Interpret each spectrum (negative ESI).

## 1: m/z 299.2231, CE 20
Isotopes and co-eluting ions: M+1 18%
196.912 12
213.178 28
214.922 23
227.204 100 C14H27O2- loss of C3H4O2
256.045 14
C17H31O4-; most likely C17H32O4 as [M-H]-. No structure assigned. Confidence 0.79. RT = 138 s

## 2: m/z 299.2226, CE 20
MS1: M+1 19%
197.777 16
213.184 10 C13H25O2- loss of C4H6O2
227.203 100 C14H27O2- loss of C3H4O2
228.207 8
275.023 7
C17H31O4-; most likely C17H32O4 as [M-H]-. No structure assigned. Confidence 0.84. RT = 139 s.
Structure candidates for C17H32O4 [M-H]-, most likely first: 0.07 3-tetradecanoyloxypropanoic acid, CCCCCCCCCCCCCC(=O)OCCC(=O)O; 0.04 2-tetradecanoyloxypropanoic acid, CCCCCCCCCCCCCC(=O)OC(C)C(=O)O; 0.89 none of these

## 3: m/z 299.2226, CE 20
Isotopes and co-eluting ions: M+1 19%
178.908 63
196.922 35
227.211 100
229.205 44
Best ion formula, uncertain: C17H31O4-. Much of the strong signal is not assigned to this ion. RT = 139 s

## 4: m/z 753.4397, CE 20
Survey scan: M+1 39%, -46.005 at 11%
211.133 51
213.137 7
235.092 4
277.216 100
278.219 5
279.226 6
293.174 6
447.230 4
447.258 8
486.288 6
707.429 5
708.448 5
Tentative formulas, best first: C35H65N2O15- 0.10. RT = 140 s

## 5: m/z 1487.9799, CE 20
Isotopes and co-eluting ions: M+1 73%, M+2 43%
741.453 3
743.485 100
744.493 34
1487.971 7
Composition C80H145O20P2-; not identified further. Another ion of the same compound would help confirm this. Much of the strong signal is not assigned to this ion. RT = 218 s

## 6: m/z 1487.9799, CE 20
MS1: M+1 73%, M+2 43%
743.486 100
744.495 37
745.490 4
Composition C80H145O20P2-; not identified further. Another ion of the same compound would help confirm this. Much of the strong signal is not assigned to this ion. RT = 219 s

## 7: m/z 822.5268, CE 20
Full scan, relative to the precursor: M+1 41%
148.988 16
168.044 8 C4H11NO4P-
277.218 100 C18H29O2-
278.224 24
762.492 36
762.533 13
763.500 21 C43H72O9P- loss of C2H5NO
764.488 4 C42H71NO9P- loss of C3H6O
820.479 42
C45H77NO10P-; most likely C44H76NO8P as [M+HCOO]-. No structure assigned. Likely class: Glycerophospholipids. Confidence 0.85. RT = 219 s

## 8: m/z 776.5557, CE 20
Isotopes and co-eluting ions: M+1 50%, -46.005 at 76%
279.237 40
281.259 43
326.272 100 C19H36NO3-
441.231 34 C19H37O11-
730.530 27
730.560 27
731.536 89 C40H75O11- loss of CH3NO
732.549 40
Composition C41H78NO12-; not identified further. A better scan would help confirm this. Confidence 0.97. RT = 221 s

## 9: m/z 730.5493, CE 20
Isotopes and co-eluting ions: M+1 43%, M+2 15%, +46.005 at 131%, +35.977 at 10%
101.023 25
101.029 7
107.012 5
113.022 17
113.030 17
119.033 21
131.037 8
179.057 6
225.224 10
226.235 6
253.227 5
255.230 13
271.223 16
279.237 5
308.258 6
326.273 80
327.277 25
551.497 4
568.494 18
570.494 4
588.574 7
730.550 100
Best ion formula, uncertain: C40H76NO10-. A better scan would help confirm this. RT = 222 s

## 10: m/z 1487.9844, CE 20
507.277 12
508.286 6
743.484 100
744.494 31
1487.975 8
Composition C80H145O20P2-; not identified further. Another ion of the same compound would help confirm this. Much of the strong signal is not assigned to this ion. RT = 224 s

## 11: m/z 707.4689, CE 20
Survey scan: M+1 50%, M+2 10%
167.014 3
277.218 66 C18H29O2-
278.217 10
279.225 50
279.239 100
280.236 26
447.259 6
450.269 4
Composition C40H68O8P-; not identified further. Likely class: Glycerophospholipids. A better scan would help confirm this. Confidence 0.97. RT = 224 s

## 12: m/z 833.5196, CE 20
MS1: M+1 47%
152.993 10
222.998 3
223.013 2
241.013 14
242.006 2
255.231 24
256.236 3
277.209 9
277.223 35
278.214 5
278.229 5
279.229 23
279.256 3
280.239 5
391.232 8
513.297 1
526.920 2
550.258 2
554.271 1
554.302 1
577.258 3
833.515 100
Composition C43H78O13P-; not identified further. A better scan would help confirm this. RT = 225 s

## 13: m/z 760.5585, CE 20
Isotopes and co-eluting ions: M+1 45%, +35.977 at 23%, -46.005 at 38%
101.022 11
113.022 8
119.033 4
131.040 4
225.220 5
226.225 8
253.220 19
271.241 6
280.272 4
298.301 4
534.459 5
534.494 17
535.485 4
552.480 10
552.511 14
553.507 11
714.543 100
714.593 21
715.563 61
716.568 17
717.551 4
Best ion formula, uncertain: C41H78NO11-. RT = 232 s

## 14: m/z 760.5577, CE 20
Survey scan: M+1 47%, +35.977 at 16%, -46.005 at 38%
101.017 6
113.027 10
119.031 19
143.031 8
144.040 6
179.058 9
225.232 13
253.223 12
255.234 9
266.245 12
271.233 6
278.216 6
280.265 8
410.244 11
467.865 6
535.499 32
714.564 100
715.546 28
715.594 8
Composition C41H78NO11-; not identified further. A better scan would help confirm this. RT = 235 s

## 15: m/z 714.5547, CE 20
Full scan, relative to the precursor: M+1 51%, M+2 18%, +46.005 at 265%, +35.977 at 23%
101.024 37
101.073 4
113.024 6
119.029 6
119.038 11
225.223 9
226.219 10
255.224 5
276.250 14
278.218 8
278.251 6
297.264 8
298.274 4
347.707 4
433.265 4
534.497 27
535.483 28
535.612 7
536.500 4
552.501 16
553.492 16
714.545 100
Losses from the precursor: C6H10O5 to 552.501. Low-mass fragments fit 101.073 C4H9N2O-. RT = 236 s

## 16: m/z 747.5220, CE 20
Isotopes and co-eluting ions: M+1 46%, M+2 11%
152.994 5
255.232 100 C16H31O2-
256.235 18
281.250 42 C18H33O2-
282.250 14
747.518 62 precursor
Best ion formula, uncertain: C40H76O10P-. RT = 240 s

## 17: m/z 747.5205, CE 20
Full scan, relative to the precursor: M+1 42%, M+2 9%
152.994 11
255.232 100 C16H31O2-
256.237 20
281.247 45 C18H33O2-
282.250 8
509.290 5 C24H46O9P-
747.519 71 precursor
Best ion formula, uncertain: C40H76O10P-. RT = 241 s

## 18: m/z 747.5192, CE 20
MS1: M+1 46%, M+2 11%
152.989 5
152.998 4
171.008 3
255.233 100 C16H31O2-
256.237 17
281.249 39 C18H33O2-
282.254 6
417.242 5 C21H38O6P-
747.523 62 precursor
Best ion formula, uncertain: C40H76O10P-. RT = 243 s

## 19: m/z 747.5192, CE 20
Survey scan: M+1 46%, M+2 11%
152.999 4
255.233 100 C16H31O2-
256.231 16
256.246 7
281.249 45 C18H33O2-
282.253 15
483.275 3
491.273 7
509.281 3
747.516 71 precursor
Best ion formula, uncertain: C40H76O10P-. RT = 244 s

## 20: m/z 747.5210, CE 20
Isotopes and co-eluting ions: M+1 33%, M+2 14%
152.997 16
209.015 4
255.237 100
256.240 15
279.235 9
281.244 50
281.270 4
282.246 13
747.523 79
Composition C40H76O10P-; not identified further. A better scan would help confirm this. Much of the strong signal is not assigned to this ion. RT = 246 s

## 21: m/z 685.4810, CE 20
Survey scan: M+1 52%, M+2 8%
253.205 3
253.221 4
255.227 12
255.242 19
256.241 8
279.234 100 C18H31O2-
280.233 15
281.246 6
423.258 6
424.253 5
449.275 4
450.296 8
685.486 5 precursor
[M-H]- of C38H71O8P; a weak lead is CCCCCCCC=CCCCCCCCC(=O)OCC(COP(=O)(O)OC)OC(=O)CCCCCCCC=CCCCCCCC or something close to it. Likely class: Glycerophospholipids. Confidence 0.52. RT = 247 s.
Structure candidates for C38H71O8P [M-H]-, most likely first: 0.13 CCCCCC=CCC=CCCCCCCCC(=O)OCC(COP(=O)(O)OC)OC(=O)CCCCCCCCCCCCCCC (in silico); 0.11 CCCCCCC=CCCCCCCCC(=O)OCC(COP(=O)(O)OC)OC(=O)CCCCCCCC=CCCCCCCCC; 0.04 CCCCCCCC=CCCCCCCCC(=O)OCC(COP(=O)(O)OC)OC(=O)CCCCCCCC=CCCCCCCC; 0.72 none of these

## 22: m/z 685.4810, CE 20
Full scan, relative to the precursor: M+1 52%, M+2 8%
110.988 4
196.024 8
253.217 21 C16H29O2-
255.236 75
256.224 4
256.241 6
279.232 100 C18H31O2-
280.232 21
281.248 22 C18H33O2-
423.274 9
449.267 10 C22H42O7P-
685.474 19
[M-H]- of C38H71O8P; a weak lead is CCCCCCCC=CCCCCCCCC(=O)OCC(COP(=O)(O)OC)OC(=O)CCCCCCCC=CCCCCCCC or something close to it. Likely class: Glycerophospholipids. Confidence 0.53. RT = 248 s.
Structure candidates for C38H71O8P [M-H]-, most likely first: 0.13 CCCCCC=CCC=CCCCCCCCC(=O)OCC(COP(=O)(O)OC)OC(=O)CCCCCCCCCCCCCCC (in silico); 0.11 CCCCCCC=CCCCCCCCC(=O)OCC(COP(=O)(O)OC)OC(=O)CCCCCCCC=CCCCCCCCC; 0.04 CCCCCCCC=CCCCCCCCC(=O)OCC(COP(=O)(O)OC)OC(=O)CCCCCCCC=CCCCCCCC; 0.72 none of these

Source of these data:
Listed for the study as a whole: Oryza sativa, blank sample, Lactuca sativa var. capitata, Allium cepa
Mass spectrometer: Waters Xevo G2 Q-Tof
Sample metadata: organism: Lactuca sativa var. capitata; growth med: soil (Bonsol II, promix and vermiculite); cultivar: Steady classic; tissue: leaf, stem
Project: Food lipidomics for 155 agricultural plant products
Accession: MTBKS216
